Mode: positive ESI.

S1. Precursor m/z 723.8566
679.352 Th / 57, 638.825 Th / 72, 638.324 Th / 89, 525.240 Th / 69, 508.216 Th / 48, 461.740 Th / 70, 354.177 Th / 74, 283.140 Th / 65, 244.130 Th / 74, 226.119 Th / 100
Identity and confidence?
No annotation. It comes off at 2.3 min.

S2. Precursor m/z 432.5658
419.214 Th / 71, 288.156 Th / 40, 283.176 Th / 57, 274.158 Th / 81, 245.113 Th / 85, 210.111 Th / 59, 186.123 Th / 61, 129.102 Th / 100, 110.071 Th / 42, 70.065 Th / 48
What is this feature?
By mass alone: 110.071 C5H8N3+, 70.065 C4H8N+. Commonly read as 110.071 (histidine immonium), 70.065 (proline immonium), though other structures fit. It comes off at 2.3 min.

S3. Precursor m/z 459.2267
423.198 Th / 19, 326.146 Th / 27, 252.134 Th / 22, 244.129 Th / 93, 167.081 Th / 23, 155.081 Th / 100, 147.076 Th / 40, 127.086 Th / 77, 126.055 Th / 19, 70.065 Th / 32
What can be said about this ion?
By mass alone: 147.076 C5H11N2O3+, 70.065 C4H8N+. Commonly read as 70.065 (proline immonium), though other structures fit. It comes off at 2.3 min.

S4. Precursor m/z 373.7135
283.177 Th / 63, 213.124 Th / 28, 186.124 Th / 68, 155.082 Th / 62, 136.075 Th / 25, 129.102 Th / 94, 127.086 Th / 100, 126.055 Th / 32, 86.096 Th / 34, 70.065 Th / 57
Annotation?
By mass alone: 86.096 C5H12N+, 70.065 C4H8N+. Commonly read as 86.096 (leucine or isoleucine immonium), 70.065 (proline immonium), though other structures fit. It comes off at 2.2 min.

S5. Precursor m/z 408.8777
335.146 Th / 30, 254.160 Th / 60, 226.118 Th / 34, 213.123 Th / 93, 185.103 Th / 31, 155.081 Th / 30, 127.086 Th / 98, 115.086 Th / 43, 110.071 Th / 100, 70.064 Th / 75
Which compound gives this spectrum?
By mass alone: 115.086 C5H11N2O+, 110.071 C5H8N3+, 70.064 C4H8N+. Commonly read as 110.071 (histidine immonium), 70.064 (proline immonium), though other structures fit. It comes off at 2.4 min.

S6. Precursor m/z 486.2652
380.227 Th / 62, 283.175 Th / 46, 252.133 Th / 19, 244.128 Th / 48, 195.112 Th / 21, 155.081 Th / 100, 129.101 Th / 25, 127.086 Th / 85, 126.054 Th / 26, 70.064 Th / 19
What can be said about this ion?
By mass alone: 70.064 C4H8N+. Commonly read as 70.064 (proline immonium), though other structures fit. It comes off at 2.4 min.

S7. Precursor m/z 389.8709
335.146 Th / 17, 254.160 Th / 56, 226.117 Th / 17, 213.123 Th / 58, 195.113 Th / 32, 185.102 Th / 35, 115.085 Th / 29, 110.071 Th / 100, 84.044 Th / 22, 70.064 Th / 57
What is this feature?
By mass alone: 110.071 C5H8N3+, 84.044 C4H6NO+, 70.064 C4H8N+. Commonly read as 110.071 (histidine immonium), 84.044 (glutamate or glutamine fragment), 70.064 (proline immonium), though other structures fit. It comes off at 2.4 min.

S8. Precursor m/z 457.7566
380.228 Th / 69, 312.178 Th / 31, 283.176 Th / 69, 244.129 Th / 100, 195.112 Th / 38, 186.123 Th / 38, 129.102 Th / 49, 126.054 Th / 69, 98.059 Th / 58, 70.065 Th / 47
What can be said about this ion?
By mass alone: 70.065 C4H8N+. Commonly read as 70.065 (proline immonium), though other structures fit. It comes off at 2.4 min.

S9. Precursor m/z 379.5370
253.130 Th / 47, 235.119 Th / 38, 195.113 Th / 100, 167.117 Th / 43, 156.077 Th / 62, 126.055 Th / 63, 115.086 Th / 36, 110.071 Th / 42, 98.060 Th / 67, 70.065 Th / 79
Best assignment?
By mass alone: 115.086 C5H11N2O+, 70.065 C4H8N+. Commonly read as 70.065 (proline immonium), though other structures fit. It comes off at 2.2 min.

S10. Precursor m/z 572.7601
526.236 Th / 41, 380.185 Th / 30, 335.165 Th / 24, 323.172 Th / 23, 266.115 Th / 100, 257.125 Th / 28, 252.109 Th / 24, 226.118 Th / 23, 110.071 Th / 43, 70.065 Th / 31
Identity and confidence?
By mass alone: 70.065 C4H8N+. Commonly read as 70.065 (proline immonium), though other structures fit. It comes off at 2.2 min.

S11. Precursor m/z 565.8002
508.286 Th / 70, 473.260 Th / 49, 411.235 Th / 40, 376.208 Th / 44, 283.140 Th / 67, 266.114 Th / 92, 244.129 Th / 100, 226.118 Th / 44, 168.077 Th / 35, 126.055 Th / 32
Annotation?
No annotation. It comes off at 2.3 min.

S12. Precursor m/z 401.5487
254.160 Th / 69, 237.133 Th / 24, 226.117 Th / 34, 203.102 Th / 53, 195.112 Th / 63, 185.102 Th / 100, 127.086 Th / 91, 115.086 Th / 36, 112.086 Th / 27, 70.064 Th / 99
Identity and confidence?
By mass alone: 112.086 C5H10N3+, 70.064 C4H8N+. Commonly read as 70.064 (proline immonium), though other structures fit. It comes off at 2.5 min.

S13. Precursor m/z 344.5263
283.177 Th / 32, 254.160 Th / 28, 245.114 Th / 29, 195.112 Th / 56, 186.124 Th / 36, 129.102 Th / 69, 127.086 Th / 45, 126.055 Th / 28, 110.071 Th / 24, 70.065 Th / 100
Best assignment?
By mass alone: 70.065 C4H8N+. Commonly read as 70.065 (proline immonium), though other structures fit. It comes off at 2.2 min.

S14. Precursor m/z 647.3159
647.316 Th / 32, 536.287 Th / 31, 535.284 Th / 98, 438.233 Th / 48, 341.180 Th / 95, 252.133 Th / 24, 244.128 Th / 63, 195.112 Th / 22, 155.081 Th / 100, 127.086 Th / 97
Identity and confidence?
No confident match or formula. It comes off at 2.4 min.

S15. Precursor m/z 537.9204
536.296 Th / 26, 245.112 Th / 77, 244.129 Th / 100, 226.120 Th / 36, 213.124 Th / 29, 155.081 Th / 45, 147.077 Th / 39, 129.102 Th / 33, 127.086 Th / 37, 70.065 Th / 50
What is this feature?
By mass alone: 70.065 C4H8N+. Commonly read as 70.065 (proline immonium), though other structures fit. It comes off at 2.3 min.

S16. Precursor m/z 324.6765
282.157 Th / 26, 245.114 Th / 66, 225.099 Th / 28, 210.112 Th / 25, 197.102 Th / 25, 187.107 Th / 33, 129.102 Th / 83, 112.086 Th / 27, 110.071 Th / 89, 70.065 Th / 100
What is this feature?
By mass alone: 110.071 C5H8N3+, 70.065 C4H8N+. Commonly read as 110.071 (histidine immonium), 70.065 (proline immonium), though other structures fit. It comes off at 2.3 min.

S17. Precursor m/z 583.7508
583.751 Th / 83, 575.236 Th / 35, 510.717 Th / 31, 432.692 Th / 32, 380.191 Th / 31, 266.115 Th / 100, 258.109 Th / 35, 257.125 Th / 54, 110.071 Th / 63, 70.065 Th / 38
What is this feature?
By mass alone: 110.071 C5H8N3+, 70.065 C4H8N+. Commonly read as 110.071 (histidine immonium), 70.065 (proline immonium), though other structures fit. It comes off at 2.2 min.

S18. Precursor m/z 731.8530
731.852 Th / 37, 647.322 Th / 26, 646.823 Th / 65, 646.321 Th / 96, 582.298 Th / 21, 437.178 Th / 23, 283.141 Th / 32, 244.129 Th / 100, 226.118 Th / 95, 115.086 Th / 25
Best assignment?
By mass alone: 115.086 C5H11N2O+. It comes off at 2.3 min.

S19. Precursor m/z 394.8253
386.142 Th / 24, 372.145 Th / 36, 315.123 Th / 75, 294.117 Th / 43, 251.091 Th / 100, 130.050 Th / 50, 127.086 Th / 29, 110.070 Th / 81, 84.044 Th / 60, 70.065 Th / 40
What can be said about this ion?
By mass alone: 130.050 C5H8NO3+, 110.070 C5H8N3+, 84.044 C4H6NO+, 70.065 C4H8N+. Commonly read as 110.070 (histidine immonium), 84.044 (glutamate or glutamine fragment), 70.065 (proline immonium), though other structures fit. It comes off at 2.2 min.

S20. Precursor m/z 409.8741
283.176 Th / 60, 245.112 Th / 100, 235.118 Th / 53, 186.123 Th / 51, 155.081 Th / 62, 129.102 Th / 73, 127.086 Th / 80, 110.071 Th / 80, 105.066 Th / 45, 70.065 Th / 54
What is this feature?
By mass alone: 110.071 C5H8N3+, 105.066 C3H9N2O2+, 70.065 C4H8N+. Commonly read as 110.071 (histidine immonium), 70.065 (proline immonium), though other structures fit. It comes off at 2.4 min.

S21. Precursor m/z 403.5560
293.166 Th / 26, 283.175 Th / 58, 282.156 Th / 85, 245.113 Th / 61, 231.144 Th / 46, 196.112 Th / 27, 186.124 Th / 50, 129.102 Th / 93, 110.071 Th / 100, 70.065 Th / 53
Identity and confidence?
By mass alone: 70.065 C4H8N+. Commonly read as 70.065 (proline immonium), though other structures fit. It comes off at 2.3 min.

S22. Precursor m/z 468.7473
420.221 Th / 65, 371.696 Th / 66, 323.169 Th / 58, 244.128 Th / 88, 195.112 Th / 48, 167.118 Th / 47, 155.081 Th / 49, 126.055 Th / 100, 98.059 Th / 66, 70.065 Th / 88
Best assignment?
By mass alone: 167.118 C9H15N2O+, 70.065 C4H8N+. Commonly read as 70.065 (proline immonium), though other structures fit. It comes off at 2.4 min.

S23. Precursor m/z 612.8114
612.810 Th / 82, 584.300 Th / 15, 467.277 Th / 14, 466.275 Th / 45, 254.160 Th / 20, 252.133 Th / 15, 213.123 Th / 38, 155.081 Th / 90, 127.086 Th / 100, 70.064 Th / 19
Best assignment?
By mass alone: 70.064 C4H8N+. Commonly read as 70.064 (proline immonium), though other structures fit. It comes off at 2.4 min.

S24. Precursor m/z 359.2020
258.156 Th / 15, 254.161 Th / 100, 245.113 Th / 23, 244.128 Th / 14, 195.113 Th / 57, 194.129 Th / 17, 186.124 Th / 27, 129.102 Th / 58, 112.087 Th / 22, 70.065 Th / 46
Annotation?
By mass alone: 112.087 C5H10N3+, 70.065 C4H8N+. Commonly read as 70.065 (proline immonium), though other structures fit. It comes off at 2.3 min.

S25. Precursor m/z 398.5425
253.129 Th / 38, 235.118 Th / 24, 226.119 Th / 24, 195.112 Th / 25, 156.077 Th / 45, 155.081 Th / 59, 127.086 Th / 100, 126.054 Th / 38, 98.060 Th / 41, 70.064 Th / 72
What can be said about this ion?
By mass alone: 70.064 C4H8N+. Commonly read as 70.064 (proline immonium), though other structures fit. It comes off at 2.4 min.

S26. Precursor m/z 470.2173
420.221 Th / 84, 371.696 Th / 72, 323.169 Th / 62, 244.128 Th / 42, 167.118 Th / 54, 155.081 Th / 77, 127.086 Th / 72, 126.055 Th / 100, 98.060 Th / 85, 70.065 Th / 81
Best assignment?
By mass alone: 70.065 C4H8N+. Commonly read as 70.065 (proline immonium), though other structures fit. It comes off at 2.3 min.

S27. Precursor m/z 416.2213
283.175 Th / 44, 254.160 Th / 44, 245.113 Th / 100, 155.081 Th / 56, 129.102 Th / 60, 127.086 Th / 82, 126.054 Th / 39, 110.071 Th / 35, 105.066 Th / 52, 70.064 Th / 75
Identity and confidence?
By mass alone: 110.071 C5H8N3+, 105.066 C3H9N2O2+, 70.064 C4H8N+. Commonly read as 110.071 (histidine immonium), 70.064 (proline immonium), though other structures fit. It comes off at 2.4 min.

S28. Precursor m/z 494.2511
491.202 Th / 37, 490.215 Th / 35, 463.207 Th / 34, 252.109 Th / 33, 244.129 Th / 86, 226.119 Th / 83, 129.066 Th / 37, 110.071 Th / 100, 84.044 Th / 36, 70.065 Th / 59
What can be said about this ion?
Neutral losses: CH5N to 463.207. By mass alone: 129.066 C5H9N2O2+, 110.071 C5H8N3+, 84.044 C4H6NO+, 70.065 C4H8N+. Commonly read as 110.071 (histidine immonium), 84.044 (glutamate or glutamine fragment), 70.065 (proline immonium), though other structures fit. It comes off at 2.3 min.

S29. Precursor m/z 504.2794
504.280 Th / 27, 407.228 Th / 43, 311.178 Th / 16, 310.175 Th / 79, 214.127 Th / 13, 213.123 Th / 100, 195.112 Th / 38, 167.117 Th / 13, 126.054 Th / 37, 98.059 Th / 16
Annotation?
Main product ions: 407.228 C20H31N4O5+, 310.175 C15H24N3O4+, 213.123 C10H17N2O3+, 195.112 C10H15N2O2+. Likely O=C(O)C1CCCN1C(=O)C1CCCN1C(=O)C1CCCN1C(=O)C1CCCN1C(=O)C1CCCN1 or a close isomer (C25H37N5O6, [M+H]+). It comes off at 2.4 min.
Ranked candidates for C25H37N5O6 [M+H]+: 0.76 O=C(O)C1CCCN1C(=O)C1CCCN1C(=O)C1CCCN1C(=O)C1CCCN1C(=O)C1CCCN1; 0.24 none of these

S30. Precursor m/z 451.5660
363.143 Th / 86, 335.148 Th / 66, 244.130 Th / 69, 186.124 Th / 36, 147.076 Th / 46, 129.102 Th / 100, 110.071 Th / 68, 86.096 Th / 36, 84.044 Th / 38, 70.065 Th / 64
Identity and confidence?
By mass alone: 147.076 C5H11N2O3+, 110.071 C5H8N3+, 86.096 C5H12N+, 84.044 C4H6NO+, 70.065 C4H8N+. Commonly read as 110.071 (histidine immonium), 86.096 (leucine or isoleucine immonium), 84.044 (glutamate or glutamine fragment), though other structures fit. It comes off at 2.2 min.

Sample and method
Sample origin: Homo sapiens
MS platform: maXis
Run details: extract: methanol; time: time point 6; material: saliva
Title: SEED - Saliva Metabolomics
Keywords: SEED, Saliva
